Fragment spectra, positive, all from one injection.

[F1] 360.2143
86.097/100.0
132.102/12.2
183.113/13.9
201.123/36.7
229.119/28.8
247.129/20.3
[M+H]+ of C16H29N3O6; a weak lead is Leu-Asp-Ile, CCC(C)C(NC(=O)C(CC(=O)O)NC(=O)C(N)CC(C)C)C(=O)O or something close to it. Estimated probability 0.51. tR 2.3 min.
Ranked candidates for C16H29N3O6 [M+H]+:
  Ile-Asp-Ile, CCC(C)C(N)C(=O)NC(CC(=O)O)C(=O)NC(C(=O)O)C(C)CC 0.13
  Leu-Asp-Ile, CCC(C)C(NC(=O)C(CC(=O)O)NC(=O)C(N)CC(C)C)C(=O)O 0.08
  Ile-Asp-Leu, CCC(C)C(N)C(=O)NC(CC(=O)O)C(=O)NC(CC(C)C)C(=O)O 0.06
  Leu-Asp-Leu, CC(C)CC(N)C(=O)NC(CC(=O)O)C(=O)NC(CC(C)C)C(=O)O 0.06
  other 0.67
Peaks:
  86.097 C5H12N+
  132.102 C6H14NO2+
  183.113 C9H15N2O2+
  201.123 C9H17N2O3+
  229.119 C10H17N2O4+
  247.129 C10H19N2O5+

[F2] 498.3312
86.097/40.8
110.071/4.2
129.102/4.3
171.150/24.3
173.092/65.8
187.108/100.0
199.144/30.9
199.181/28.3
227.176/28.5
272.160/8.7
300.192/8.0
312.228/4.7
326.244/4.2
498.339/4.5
By mass alone: 173.092 C7H13N2O3+, 171.150 C9H19N2O+, 86.097 C5H12N+. No formula scored well. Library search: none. tR 2.3 min.

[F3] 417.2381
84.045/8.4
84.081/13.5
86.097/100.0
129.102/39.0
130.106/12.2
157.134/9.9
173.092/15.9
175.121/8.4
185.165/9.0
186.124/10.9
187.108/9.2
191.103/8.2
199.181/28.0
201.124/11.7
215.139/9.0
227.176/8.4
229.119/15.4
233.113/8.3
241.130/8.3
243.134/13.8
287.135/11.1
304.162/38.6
By mass alone: 173.092 C7H13N2O3+, 157.134 C8H17N2O+, 129.102 C6H13N2O+, 86.097 C5H12N+, 84.081 C5H10N+, 84.045 C4H6NO+. No formula scored well. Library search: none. tR 1.8 min.

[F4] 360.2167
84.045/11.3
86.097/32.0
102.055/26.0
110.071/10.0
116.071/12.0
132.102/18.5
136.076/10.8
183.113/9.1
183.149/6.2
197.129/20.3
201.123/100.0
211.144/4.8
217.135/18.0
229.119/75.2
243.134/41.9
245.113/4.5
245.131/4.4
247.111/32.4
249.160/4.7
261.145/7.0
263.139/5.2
Ion formula probably C21H30NO4+. The call may need more than this one scan. Some main peaks are unassigned, so the spectrum may be mixed. tR 2.1 min.

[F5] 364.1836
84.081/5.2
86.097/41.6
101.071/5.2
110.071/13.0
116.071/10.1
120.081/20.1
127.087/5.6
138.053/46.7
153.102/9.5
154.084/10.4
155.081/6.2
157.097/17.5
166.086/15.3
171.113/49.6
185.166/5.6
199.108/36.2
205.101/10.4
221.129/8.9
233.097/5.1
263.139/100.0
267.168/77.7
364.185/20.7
By mass alone: 171.113 C8H15N2O2+, 157.097 C7H13N2O2+, 127.087 C6H11N2O+, 120.081 C8H10N+, 116.071 C5H10NO2+, 110.071 C5H8N3+, 101.071 C4H9N2O+, 86.097 C5H12N+, 84.081 C5H10N+. No formula scored well. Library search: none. tR 2.1 min.

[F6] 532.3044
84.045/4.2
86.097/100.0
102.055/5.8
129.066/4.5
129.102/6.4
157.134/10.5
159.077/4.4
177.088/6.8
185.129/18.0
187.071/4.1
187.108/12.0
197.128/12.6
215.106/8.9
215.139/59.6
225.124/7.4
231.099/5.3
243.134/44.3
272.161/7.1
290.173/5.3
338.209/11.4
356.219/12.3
By mass alone: 157.134 C8H17N2O+, 129.102 C6H13N2O+, 102.055 C4H8NO2+, 86.097 C5H12N+. No formula scored well. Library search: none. tR 1.9 min.

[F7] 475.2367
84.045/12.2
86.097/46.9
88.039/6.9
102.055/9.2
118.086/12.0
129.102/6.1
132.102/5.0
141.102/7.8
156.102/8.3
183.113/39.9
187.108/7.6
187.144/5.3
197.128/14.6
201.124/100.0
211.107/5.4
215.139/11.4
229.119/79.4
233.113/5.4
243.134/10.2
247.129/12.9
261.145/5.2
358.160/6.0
By mass alone: 156.102 C8H14NO2+, 141.102 C7H13N2O+, 129.102 C6H13N2O+, 118.086 C5H12NO2+, 102.055 C4H8NO2+, 88.039 C3H6NO2+, 86.097 C5H12N+, 84.045 C4H6NO+. No formula scored well. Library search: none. tR 2.2 min.

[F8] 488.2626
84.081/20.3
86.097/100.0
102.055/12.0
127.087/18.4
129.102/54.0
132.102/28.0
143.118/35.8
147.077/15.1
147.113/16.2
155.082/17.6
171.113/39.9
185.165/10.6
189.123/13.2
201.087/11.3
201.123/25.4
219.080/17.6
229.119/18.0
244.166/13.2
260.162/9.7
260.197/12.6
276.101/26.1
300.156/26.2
By mass alone: 171.113 C8H15N2O2+, 155.082 C7H11N2O2+, 147.113 C6H15N2O2+, 147.077 C5H11N2O3+, 143.118 C7H15N2O+, 132.102 C6H14NO2+, 129.102 C6H13N2O+, 127.087 C6H11N2O+, 102.055 C4H8NO2+, 86.097 C5H12N+, 84.081 C5H10N+. No formula scored well. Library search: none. tR 2.0 min.

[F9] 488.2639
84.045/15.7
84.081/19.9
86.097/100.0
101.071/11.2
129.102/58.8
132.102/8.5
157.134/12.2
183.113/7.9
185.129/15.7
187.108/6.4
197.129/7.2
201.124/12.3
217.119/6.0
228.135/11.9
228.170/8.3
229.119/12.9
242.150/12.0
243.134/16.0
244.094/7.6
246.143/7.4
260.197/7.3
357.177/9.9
By mass alone: 157.134 C8H17N2O+, 132.102 C6H14NO2+, 129.102 C6H13N2O+, 101.071 C4H9N2O+, 86.097 C5H12N+, 84.081 C5H10N+, 84.045 C4H6NO+. No formula scored well. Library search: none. tR 2.1 min.

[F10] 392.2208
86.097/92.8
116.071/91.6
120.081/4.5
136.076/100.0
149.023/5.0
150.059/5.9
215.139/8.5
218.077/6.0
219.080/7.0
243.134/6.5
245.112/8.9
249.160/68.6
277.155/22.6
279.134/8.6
Ion C20H30N3O5+, likely [M+H]+ of C20H29N3O5; structure open. Estimated probability 0.97. tR 2.0 min.
Ranked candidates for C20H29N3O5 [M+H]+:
  Leu-Tyr-Pro, CC(C)CC(N)C(=O)NC(Cc1ccc(O)cc1)C(=O)N1CCCC1C(=O)O 0.20
  Ile-Tyr-Pro, CCC(C)C(N)C(=O)NC(Cc1ccc(O)cc1)C(=O)N1CCCC1C(=O)O 0.11
  other 0.69
Peaks:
  86.097 C5H12N+
  116.071 C5H10NO2+
  120.081 C8H10N+
  136.076 C8H10NO+
  149.023 C8H5O3+
  215.139 C10H19N2O3+
  218.077 C7H12N3O5+
  243.134 C11H19N2O4+
  249.160 C14H21N2O2+
  277.155 C15H21N2O3+
  279.134 C14H19N2O4+

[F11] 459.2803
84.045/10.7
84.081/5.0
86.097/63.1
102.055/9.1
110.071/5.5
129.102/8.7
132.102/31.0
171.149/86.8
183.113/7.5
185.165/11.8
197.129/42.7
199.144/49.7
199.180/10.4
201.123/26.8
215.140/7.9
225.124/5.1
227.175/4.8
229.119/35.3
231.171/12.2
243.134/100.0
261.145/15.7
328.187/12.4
Ion C21H39N4O7+, likely [M+H]+ of C21H38N4O7; structure open. A better scan would help confirm this. Estimated probability 0.82. tR 2.4 min.
Peaks:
  84.045 C4H6NO+
  84.081 C5H10N+
  86.097 C5H12N+
  102.055 C4H8NO2+
  110.071 C5H8N3+
  129.102 C6H13N2O+
  132.102 C6H14NO2+
  171.149 C9H19N2O+
  183.113 C9H15N2O2+
  185.165 C10H21N2O+
  197.129 C10H17N2O2+
  199.144 C10H19N2O2+
  199.180 C11H23N2O+
  201.123 C9H17N2O3+
  215.140 C10H19N2O3+
  225.124 C11H17N2O3+
  227.175 C12H23N2O2+
  229.119 C10H17N2O4+
  231.171 C11H23N2O3+
  243.134 C11H19N2O4+
  261.145 C11H21N2O5+
  328.187 C15H26N3O5+

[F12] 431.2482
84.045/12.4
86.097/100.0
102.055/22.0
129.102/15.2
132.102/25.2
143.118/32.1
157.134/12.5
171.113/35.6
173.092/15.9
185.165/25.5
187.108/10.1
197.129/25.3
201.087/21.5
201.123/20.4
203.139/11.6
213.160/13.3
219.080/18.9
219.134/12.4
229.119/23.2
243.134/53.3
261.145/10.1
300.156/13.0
Ion C19H35N4O7+, likely [M+H]+ of C19H34N4O7; structure open. Likely class: Polypeptides. A better scan would help confirm this. Estimated probability 0.78. tR 2.0 min.
Peaks:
  84.045 C4H6NO+
  86.097 C5H12N+
  102.055 C4H8NO2+
  129.102 C6H13N2O+
  132.102 C6H14NO2+
  143.118 C7H15N2O+
  157.134 C8H17N2O+
  171.113 C8H15N2O2+
  173.092 C7H13N2O3+
  185.165 C10H21N2O+
  187.108 C8H15N2O3+
  197.129 C10H17N2O2+
  201.087 C8H13N2O4+
  201.123 C9H17N2O3+
  203.139 C9H19N2O3+
  213.160 C11H21N2O2+
  219.080 C16H11O+
  219.134 C9H19N2O4+
  229.119 C10H17N2O4+
  243.134 C11H19N2O4+
  261.145 C11H21N2O5+
  300.156 C13H22N3O5+

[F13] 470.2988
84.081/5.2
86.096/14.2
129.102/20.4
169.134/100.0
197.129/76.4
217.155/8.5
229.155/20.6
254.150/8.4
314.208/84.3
Ion formula probably C22H40N5O6+. Estimated probability 0.64. tR 2.3 min.
Ranked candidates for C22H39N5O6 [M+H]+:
  CC(C)C(NC(=O)C(NC(=O)CNC(=O)C(NC(=O)C1CCCN1)C(C)C)C(C)C)C(=O)O 0.18
  other 0.82
Peaks:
  84.081 C5H10N+
  86.096 C5H12N+
  129.102 C6H13N2O+
  169.134 C9H17N2O+
  197.129 C10H17N2O2+
  217.155 C10H21N2O3+
  229.155 C11H21N2O3+
  254.150 C12H20N3O3+
  314.208 C15H28N3O4+

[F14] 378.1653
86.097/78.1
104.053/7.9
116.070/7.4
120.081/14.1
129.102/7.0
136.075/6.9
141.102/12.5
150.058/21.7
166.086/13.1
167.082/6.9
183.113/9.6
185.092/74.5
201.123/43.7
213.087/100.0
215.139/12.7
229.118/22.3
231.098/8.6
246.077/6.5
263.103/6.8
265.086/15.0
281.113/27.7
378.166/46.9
Ion formula probably C18H24N3O6+. Estimated probability 0.59. tR 1.9 min.
Ranked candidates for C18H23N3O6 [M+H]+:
  Pro-Asp-Phe, O=C(O)CC(NC(=O)C1CCCN1)C(=O)NC(Cc1ccccc1)C(=O)O 0.41
  other 0.59
Peaks:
  86.097 C5H12N+
  116.070 C5H10NO2+
  120.081 C8H10N+
  129.102 C6H13N2O+
  136.075 C8H10NO+
  141.102 C7H13N2O+
  166.086 C9H12NO2+
  167.082 C8H11N2O2+
  183.113 C9H15N2O2+
  185.092 C8H13N2O3+
  201.123 C9H17N2O3+
  213.087 C9H13N2O4+
  215.139 C10H19N2O3+
  229.118 C10H17N2O4+
  231.098 C9H15N2O5+
  246.077 C13H12NO4+
  263.103 C13H15N2O4+
  265.086 C17H13O3+
  281.113 C13H17N2O5+
  378.166 precursor

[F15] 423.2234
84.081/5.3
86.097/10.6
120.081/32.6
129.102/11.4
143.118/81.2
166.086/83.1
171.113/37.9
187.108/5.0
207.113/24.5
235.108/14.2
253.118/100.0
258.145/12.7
Ion formula probably C20H31N4O6+. A better scan would help confirm this. Estimated probability 0.73. tR 2.3 min.
Ranked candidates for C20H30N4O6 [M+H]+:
  CC(C)CC(NC(=O)CN)C(=O)NC(CO)C(=O)NC(Cc1ccccc1)C(=O)O (in silico) 0.08
  CCC(C)C(NC(=O)CN)C(=O)NC(CO)C(=O)NC(Cc1ccccc1)C(=O)O (in silico) 0.04
  other 0.88
Peaks:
  84.081 C5H10N+
  86.097 C5H12N+
  120.081 C8H10N+
  129.102 C6H13N2O+
  143.118 C7H15N2O+
  166.086 C9H12NO2+
  171.113 C8H15N2O2+
  187.108 C8H15N2O3+
  207.113 C11H15N2O2+
  235.108 C12H15N2O3+
  253.118 C12H17N2O4+
  258.145 C11H20N3O4+

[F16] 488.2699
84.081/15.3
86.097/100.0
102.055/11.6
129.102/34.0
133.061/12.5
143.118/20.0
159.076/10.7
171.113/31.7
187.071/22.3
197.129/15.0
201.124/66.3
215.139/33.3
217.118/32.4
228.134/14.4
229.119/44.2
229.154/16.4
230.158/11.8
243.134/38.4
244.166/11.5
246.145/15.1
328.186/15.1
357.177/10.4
Ion C21H38N5O8+, likely [M+H]+ of C21H37N5O8; structure open. Estimated probability 0.74. tR 1.9 min.
Peaks:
  84.081 C5H10N+
  86.097 C5H12N+
  102.055 C4H8NO2+
  129.102 C6H13N2O+
  133.061 C4H9N2O3+
  143.118 C7H15N2O+
  159.076 C6H11N2O3+
  171.113 C8H15N2O2+
  187.071 C7H11N2O4+
  197.129 C10H17N2O2+
  201.124 C9H17N2O3+
  215.139 C10H19N2O3+
  217.118 C9H17N2O4+
  228.134 C10H18N3O3+
  229.119 C10H17N2O4+
  243.134 C11H19N2O4+
  244.166 C11H22N3O3+
  246.145 C10H20N3O4+
  328.186 C15H26N3O5+
  357.177 C15H25N4O6+

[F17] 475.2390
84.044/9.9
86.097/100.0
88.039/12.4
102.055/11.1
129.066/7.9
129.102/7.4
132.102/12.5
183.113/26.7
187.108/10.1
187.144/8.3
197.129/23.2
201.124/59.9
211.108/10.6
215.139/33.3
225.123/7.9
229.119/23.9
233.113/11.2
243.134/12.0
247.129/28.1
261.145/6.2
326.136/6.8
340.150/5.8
Ion C20H35N4O9+, likely [M+H]+ of C20H34N4O9; structure open. Likely class: Polypeptides. A better scan would help confirm this. Estimated probability 0.89. tR 2.1 min.
Peaks:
  84.044 C4H6NO+
  86.097 C5H12N+
  88.039 C3H6NO2+
  102.055 C4H8NO2+
  129.066 C5H9N2O2+
  129.102 C6H13N2O+
  132.102 C6H14NO2+
  183.113 C9H15N2O2+
  187.108 C8H15N2O3+
  187.144 C9H19N2O2+
  197.129 C10H17N2O2+
  201.124 C9H17N2O3+
  211.108 C10H15N2O3+
  215.139 C10H19N2O3+
  225.123 C11H17N2O3+
  229.119 C10H17N2O4+
  233.113 C9H17N2O5+
  243.134 C11H19N2O4+
  247.129 C10H19N2O5+
  261.145 C11H21N2O5+
  340.150 C15H22N3O6+

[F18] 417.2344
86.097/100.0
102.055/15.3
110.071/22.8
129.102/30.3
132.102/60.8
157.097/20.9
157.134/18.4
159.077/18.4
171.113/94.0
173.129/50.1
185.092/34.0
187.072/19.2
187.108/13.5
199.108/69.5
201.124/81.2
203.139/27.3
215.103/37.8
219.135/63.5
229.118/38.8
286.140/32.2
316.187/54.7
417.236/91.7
Ion C18H33N4O7+, likely [M+H]+ of C18H32N4O7; structure open. Estimated probability 0.70. tR 2.0 min.
Peaks:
  86.097 C5H12N+
  102.055 C4H8NO2+
  110.071 C5H8N3+
  129.102 C6H13N2O+
  132.102 C6H14NO2+
  157.097 C7H13N2O2+
  157.134 C8H17N2O+
  159.077 C6H11N2O3+
  171.113 C8H15N2O2+
  173.129 C8H17N2O2+
  185.092 C8H13N2O3+
  187.072 C7H11N2O4+
  187.108 C8H15N2O3+
  199.108 C9H15N2O3+
  201.124 C9H17N2O3+
  203.139 C9H19N2O3+
  215.103 C9H15N2O4+
  219.135 C9H19N2O4+
  229.118 C10H17N2O4+
  286.140 C12H20N3O5+
  316.187 C14H26N3O5+
  417.236 precursor

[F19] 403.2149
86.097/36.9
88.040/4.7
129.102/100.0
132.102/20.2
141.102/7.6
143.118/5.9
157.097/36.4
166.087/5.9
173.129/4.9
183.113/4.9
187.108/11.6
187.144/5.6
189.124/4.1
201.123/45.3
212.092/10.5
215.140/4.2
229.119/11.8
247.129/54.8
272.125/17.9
By mass alone: 157.097 C7H13N2O2+, 143.118 C7H15N2O+, 141.102 C7H13N2O+, 132.102 C6H14NO2+, 129.102 C6H13N2O+, 86.097 C5H12N+. No formula scored well. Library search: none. tR 2.1 min.

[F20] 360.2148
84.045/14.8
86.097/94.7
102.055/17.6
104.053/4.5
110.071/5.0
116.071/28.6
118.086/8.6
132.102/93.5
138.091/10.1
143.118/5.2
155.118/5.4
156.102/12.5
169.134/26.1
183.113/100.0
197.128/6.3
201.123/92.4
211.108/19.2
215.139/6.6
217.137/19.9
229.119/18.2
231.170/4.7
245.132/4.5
[M+H]+ of C16H29N3O6; a weak lead is Glu-Val-Leu, CC(C)CC(NC(=O)C(NC(=O)C(N)CCC(=O)O)C(C)C)C(=O)O or something close to it. Estimated probability 0.52. tR 1.9 min.
Ranked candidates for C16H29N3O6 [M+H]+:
  Glu-Val-Leu, CC(C)CC(NC(=O)C(NC(=O)C(N)CCC(=O)O)C(C)C)C(=O)O 0.36
  Glu-Val-Ile, CCC(C)C(NC(=O)C(NC(=O)C(N)CCC(=O)O)C(C)C)C(=O)O 0.05
  other 0.59
Peaks:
  84.045 C4H6NO+
  86.097 C5H12N+
  102.055 C4H8NO2+
  110.071 C5H8N3+
  116.071 C5H10NO2+
  118.086 C5H12NO2+
  132.102 C6H14NO2+
  138.091 C8H12NO+
  143.118 C7H15N2O+
  155.118 C8H15N2O+
  156.102 C8H14NO2+
  169.134 C9H17N2O+
  183.113 C9H15N2O2+
  197.128 C10H17N2O2+
  201.123 C9H17N2O3+
  211.108 C10H15N2O3+
  215.139 C10H19N2O3+
  229.119 C10H17N2O4+
  231.170 C11H23N2O3+

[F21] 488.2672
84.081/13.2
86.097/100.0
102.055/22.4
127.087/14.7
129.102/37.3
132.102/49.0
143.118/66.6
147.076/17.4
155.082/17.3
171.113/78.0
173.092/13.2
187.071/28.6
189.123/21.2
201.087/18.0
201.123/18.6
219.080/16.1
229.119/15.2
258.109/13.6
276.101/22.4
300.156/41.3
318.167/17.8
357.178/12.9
By mass alone: 173.092 C7H13N2O3+, 171.113 C8H15N2O2+, 155.082 C7H11N2O2+, 147.076 C5H11N2O3+, 143.118 C7H15N2O+, 132.102 C6H14NO2+, 129.102 C6H13N2O+, 127.087 C6H11N2O+, 102.055 C4H8NO2+, 86.097 C5H12N+, 84.081 C5H10N+. No formula scored well. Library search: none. tR 1.9 min.

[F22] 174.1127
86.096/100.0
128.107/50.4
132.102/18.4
[M+H]+ of C8H15NO3; a weak lead is N-acetyl-l-leucine, CC(=O)NC(CC(C)C)C(=O)O or something close to it. Likely class: Carboxylic acids and derivatives. Estimated probability 0.63. tR 1.9 min.
Ranked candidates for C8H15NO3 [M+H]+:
  N-acetyl-l-leucine, CC(=O)NC(CC(C)C)C(=O)O 0.63
  N-Acetyl-allo-isoleucine, CCC(C)C(NC(C)=O)C(=O)O 0.06
  N-acetyl-d-norleucine, CCCCC(NC(C)=O)C(=O)O 0.06
  other 0.25
Peaks:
  86.096 C5H12N+
  128.107 C7H14NO+
  132.102 C6H14NO2+

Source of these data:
Source: Bacillus subtilis
MS platform: Q Exactive
Preparation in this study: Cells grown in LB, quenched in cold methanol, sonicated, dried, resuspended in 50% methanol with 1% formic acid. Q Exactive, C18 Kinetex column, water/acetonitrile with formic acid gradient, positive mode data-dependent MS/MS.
Project: Bacillus-Fungus interaction IV
Tags: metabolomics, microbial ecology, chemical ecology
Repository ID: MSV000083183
